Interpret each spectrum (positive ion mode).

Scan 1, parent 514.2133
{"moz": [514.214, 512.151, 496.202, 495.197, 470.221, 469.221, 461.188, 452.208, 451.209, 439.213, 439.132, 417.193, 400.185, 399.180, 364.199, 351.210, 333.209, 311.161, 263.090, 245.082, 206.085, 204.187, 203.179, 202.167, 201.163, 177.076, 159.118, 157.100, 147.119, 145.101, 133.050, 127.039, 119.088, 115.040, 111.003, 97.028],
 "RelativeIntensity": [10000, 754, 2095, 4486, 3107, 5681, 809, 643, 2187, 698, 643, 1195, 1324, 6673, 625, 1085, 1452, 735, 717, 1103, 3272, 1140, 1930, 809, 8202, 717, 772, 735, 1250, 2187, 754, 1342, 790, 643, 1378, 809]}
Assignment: Best ion formula, uncertain: C26H34NaO9+. The selected precursor is its M+1 isotope peak. Retention time: 182 s.

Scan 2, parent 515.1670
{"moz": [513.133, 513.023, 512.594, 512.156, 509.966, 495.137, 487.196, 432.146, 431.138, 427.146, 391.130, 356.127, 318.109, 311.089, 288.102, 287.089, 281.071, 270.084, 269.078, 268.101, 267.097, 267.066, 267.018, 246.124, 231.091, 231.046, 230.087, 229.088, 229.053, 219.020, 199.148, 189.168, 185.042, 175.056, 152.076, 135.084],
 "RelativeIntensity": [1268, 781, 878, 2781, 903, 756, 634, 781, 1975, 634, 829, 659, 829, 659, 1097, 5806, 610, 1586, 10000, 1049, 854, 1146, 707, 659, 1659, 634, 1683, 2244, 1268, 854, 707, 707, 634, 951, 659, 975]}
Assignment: Best ion formula, uncertain: C28H28NaO8+. Retention time: 190 s.
Assigned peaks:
  185.042 C6H10NaO5+
  199.148 C15H19+
  229.088 C14H13O3+
  267.066 C16H11O4+
  269.078 C14H14NaO4+
  287.089 C14H16NaO5+

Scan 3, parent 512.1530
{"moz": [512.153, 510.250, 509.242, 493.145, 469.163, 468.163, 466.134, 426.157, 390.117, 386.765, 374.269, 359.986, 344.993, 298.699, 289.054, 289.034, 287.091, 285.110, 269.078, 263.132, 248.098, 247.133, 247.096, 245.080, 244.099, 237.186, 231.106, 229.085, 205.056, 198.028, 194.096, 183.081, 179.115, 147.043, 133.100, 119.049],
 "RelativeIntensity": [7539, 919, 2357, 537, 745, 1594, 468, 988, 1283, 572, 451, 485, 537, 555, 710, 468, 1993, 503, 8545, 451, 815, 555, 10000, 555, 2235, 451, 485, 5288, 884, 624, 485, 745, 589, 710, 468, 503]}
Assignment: C24H27NNaO10+; most likely C24H27NO10 as [M+Na]+. No structure assigned. A better scan would help confirm this. Retention time: 189 s.
Assigned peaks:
  119.049 C8H7O+
  183.081 C13H11O+
  244.099 C14H14NO3+
  269.078 C14H14NaO4+
  426.157 C23H24NO7+ (CH3NaO3 lost)
  468.163 C23H27NNaO8+ (CO2 lost)
  512.153 C24H27NNaO10+ precursor

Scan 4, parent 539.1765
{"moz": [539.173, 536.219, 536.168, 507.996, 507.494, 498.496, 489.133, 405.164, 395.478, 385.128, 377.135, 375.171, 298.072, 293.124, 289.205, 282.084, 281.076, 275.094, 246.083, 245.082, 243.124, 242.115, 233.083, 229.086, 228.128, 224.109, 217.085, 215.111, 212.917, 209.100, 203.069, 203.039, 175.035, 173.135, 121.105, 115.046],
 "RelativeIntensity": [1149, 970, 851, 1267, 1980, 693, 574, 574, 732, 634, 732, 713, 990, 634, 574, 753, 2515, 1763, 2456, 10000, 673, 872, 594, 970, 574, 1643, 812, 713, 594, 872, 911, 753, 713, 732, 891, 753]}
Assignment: Best ion formula, uncertain: C25H31O13+. Retention time: 186 s.
Assigned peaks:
  203.039 C4H11O9+
  203.069 C12H11O3+
  217.085 C13H13O3+
  229.086 C14H13O3+
  233.083 C13H13O4+
  243.124 C12H19O5+
  245.082 C14H13O4+
  275.094 C15H15O5+
  293.124 C12H21O8+
  385.128 C21H21O7+
  539.173 C25H31O13+ precursor

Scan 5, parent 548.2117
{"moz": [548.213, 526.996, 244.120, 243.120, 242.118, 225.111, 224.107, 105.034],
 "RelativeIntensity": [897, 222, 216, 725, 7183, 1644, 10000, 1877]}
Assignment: Best ion formula, uncertain: C27H34NO11+. A better scan would help confirm this. Retention time: 185 s.
Ranked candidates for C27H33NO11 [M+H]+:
  C=Cc1ccc(C=Nc2ccc(OC3OC(CO)C(OC4OC(CO)C(O)C(O)C4O)C(O)C3O)cc2)cc1, p=12%
  not listed, p=88%
Assigned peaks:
  105.034 C7H5O+
  224.107 C15H14NO+
  242.118 C15H16NO2+
  548.213 C27H34NO11+ precursor

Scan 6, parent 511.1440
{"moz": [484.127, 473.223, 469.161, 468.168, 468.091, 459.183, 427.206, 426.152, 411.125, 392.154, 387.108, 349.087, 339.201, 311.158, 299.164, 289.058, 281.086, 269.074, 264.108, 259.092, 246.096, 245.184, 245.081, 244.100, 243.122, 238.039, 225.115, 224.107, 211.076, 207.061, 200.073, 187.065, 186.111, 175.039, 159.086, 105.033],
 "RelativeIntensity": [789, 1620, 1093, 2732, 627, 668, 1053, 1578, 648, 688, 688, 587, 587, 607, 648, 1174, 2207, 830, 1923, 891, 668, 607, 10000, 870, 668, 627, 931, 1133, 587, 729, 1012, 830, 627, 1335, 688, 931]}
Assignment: C23H27O13+; most likely C23H26O13 as [M+H]+. No structure assigned. Class: Coumarins and derivatives. A better scan would help confirm this. Retention time: 186 s.
Ranked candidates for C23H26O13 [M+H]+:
  CC1(C)Oc2ccc3ccc(=O)oc3c2C(O)C1OC1OC(COC(=O)CC(=O)O)C(O)C(O)C1O (in silico), p=12%
  not listed, p=88%
Assigned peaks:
  105.033 C7H5O+
  175.039 C10H7O3+
  211.076 C14H11O2+
  243.122 C12H19O5+
  245.081 C14H13O4+
  281.086 C10H17O9+
  289.058 C11H13O9+
  299.164 C19H23O3+
  387.108 C20H19O8+

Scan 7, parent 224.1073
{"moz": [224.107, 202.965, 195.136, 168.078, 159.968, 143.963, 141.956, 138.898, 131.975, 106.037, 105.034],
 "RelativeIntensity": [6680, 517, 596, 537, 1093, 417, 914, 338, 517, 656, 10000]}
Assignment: Composition C15H14NO+; not identified further. A better scan would help confirm this. Retention time: 187 s.
Assigned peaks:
  105.034 C7H5O+
  224.107 C15H14NO+ precursor

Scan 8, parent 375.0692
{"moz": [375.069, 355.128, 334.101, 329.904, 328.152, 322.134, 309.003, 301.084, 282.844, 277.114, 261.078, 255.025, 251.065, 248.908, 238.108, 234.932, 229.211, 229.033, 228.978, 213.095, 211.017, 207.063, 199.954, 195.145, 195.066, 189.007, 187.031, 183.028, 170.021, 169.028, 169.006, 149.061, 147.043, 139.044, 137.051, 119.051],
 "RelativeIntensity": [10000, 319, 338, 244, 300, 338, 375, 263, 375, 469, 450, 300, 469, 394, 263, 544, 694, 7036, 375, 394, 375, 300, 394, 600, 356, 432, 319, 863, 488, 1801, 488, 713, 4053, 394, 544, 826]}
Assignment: Best ion formula, uncertain: C16H16NaO9+. A better scan would help confirm this. Retention time: 175 s.
Ranked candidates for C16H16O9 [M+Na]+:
  COC(=O)CC(C(=O)O)C(OC(=O)C=Cc1ccc(O)cc1)C(=O)O, p=11%
  not listed, p=89%
Assigned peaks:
  149.061 C9H9O2+
  195.066 C10H11O4+
  207.063 C9H12NaO4+
  255.025 C12H8NaO5+
  261.078 C14H13O5+
  375.069 C16H16NaO9+ precursor

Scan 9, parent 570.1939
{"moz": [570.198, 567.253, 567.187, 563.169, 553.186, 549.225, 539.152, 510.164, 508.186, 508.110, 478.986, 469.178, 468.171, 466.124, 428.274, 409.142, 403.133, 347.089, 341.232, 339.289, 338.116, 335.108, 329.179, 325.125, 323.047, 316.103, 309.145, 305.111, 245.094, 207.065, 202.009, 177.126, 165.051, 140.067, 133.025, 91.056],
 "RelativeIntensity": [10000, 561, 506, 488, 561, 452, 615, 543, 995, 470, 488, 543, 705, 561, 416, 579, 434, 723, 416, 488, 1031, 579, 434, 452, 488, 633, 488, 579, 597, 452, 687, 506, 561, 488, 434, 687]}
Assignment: C27H33NNaO11+; most likely C27H33NO11 as [M+Na]+. No structure assigned. A better scan would help confirm this. Retention time: 186 s.
Assigned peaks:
  133.025 C6H6NaO2+
  177.126 C10H18NaO+
  207.065 C11H11O4+
  245.094 C16H14NaO+
  309.145 C18H22NaO3+
  325.125 C14H22NaO7+
  347.089 C19H16NaO5+
  508.186 C24H30NO11+ (C3H3Na lost)
  539.152 C26H28NaO11+ (CH5N lost)
  570.198 C27H33NNaO11+ precursor

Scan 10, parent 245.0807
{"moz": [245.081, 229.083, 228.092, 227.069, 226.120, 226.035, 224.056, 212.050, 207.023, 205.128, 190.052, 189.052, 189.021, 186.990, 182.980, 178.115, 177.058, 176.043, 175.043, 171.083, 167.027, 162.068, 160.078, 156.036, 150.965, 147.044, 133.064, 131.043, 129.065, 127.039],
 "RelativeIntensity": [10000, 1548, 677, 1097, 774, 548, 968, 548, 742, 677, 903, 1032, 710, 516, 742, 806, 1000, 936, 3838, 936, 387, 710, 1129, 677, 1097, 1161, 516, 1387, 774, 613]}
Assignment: Best ion formula, uncertain: C14H13O4+. Retention time: 174 s.

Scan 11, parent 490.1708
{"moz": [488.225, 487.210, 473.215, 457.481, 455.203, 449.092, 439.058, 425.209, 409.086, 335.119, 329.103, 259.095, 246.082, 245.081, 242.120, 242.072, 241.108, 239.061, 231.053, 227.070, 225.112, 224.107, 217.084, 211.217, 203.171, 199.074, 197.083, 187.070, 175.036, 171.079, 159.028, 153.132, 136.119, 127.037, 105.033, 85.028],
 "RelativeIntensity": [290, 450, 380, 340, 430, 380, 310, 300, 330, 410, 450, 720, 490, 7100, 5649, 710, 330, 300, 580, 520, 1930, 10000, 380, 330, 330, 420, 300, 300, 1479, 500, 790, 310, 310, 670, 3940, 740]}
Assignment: C24H28NO10+; most likely C24H27NO10 as [M+H]+. No structure assigned. Retention time: 185 s.
Ranked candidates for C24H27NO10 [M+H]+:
  O=C(O)CC(=O)OCC1OC(OC(CNC(=O)c2ccccc2)c2ccccc2)C(O)C(O)C1O (in silico), p=22%
  not listed, p=78%
Assigned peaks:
  85.028 C4H5O2+
  105.033 C7H5O+
  199.074 C13H11O2+
  224.107 C15H14NO+
  227.070 C14H11O3+
  242.120 C15H16NO2+
  245.081 C14H13O4+
  259.095 C15H15O4+
  329.103 C18H17O6+

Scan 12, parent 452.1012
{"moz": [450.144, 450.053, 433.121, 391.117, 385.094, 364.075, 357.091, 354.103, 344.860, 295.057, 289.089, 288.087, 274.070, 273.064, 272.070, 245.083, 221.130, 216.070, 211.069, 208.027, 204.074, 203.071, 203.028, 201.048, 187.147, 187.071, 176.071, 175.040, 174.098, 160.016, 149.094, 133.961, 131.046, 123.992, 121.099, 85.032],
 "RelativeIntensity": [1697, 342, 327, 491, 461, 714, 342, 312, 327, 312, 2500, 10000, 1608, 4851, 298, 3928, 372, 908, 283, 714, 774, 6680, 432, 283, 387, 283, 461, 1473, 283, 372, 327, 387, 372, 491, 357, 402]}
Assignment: Unknown. Retention time: 190 s.

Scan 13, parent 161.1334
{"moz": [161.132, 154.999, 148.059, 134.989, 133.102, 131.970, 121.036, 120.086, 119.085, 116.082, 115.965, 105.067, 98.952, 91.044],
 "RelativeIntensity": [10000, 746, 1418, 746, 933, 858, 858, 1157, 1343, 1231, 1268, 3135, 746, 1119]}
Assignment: Composition C12H17+; not identified further. A better scan would help confirm this. Retention time: 180 s.

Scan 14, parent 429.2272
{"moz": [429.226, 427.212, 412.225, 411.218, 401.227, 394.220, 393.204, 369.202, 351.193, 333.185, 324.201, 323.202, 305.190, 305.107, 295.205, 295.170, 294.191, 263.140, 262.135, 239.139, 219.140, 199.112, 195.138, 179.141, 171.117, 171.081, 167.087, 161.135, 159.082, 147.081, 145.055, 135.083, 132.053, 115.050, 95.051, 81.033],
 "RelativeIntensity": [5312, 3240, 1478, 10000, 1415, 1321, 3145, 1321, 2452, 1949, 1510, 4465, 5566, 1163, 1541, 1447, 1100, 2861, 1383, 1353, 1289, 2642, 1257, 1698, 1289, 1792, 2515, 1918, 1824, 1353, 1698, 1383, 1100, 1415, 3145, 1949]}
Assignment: Best ion formula, uncertain: C25H33O6+. Retention time: 182 s.
Assigned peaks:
  81.033 C5H5O+
  147.081 C10H11O+
  167.087 C13H11+
  171.081 C12H11O+
  171.117 C13H15+
  195.138 C12H19O2+
  199.112 C14H15O+
  295.170 C20H23O2+
  295.205 C21H27O+
  305.190 C22H25O+
  323.202 C22H27O2+
  333.185 C23H25O2+ (C2H8O4 lost)
  393.204 C25H29O4+ (2 H2O lost)
  411.218 C25H31O5+ (H2O lost)
  429.226 C25H33O6+ precursor

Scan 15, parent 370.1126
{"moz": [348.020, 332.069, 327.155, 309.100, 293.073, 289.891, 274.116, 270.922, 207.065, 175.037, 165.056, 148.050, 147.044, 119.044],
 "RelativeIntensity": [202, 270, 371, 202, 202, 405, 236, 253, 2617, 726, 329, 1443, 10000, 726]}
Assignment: C16H20NO9+; most likely C16H16O9 as [M+NH4]+. No structure assigned. Retention time: 175 s.
Ranked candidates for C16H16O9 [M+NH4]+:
  COC(=O)CC(C(=O)O)C(OC(=O)C=Cc1ccc(O)cc1)C(=O)O, p=13%
  COC(=O)C(CC(=O)O)C(OC(=O)C=Cc1ccc(O)cc1)C(=O)O (in silico), p=5%
  not listed, p=82%
Assigned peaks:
  147.044 C9H7O2+
  207.065 C11H11O4+

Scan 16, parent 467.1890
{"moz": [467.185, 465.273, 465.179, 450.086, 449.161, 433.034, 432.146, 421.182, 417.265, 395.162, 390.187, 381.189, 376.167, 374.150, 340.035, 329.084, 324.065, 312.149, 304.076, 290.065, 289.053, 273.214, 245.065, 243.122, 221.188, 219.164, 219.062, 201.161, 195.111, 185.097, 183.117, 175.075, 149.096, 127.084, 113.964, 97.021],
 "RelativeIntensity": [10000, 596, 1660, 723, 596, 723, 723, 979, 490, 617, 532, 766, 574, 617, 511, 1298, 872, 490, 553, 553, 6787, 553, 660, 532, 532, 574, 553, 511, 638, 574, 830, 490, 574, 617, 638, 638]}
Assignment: Neutral losses: CH2O2 to 421.182, C3H2O3 to 381.189. Retention time: 180 s.

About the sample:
Sample origin: Citrus sinensis
Mass spectrometer: maXis 4G
Preparation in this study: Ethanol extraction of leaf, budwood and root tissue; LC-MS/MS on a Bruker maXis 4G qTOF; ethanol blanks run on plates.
Study design: Ethanol extracts of sweet orange (Citrus sinensis) trees from Florida orchards were profiled by LC-MS to study citrus greening (HLB). Trees classed as survivors, sick or non-survivors were sampled across groves, rootstocks and scions, in leaf, budwood and root tissue over two years.
Sample metadata: extract: ethanol; material: Roots; setting: orchard grove; disease rating: 2.5; genotype: rootstock Swingle; strain: Valencia scion
Data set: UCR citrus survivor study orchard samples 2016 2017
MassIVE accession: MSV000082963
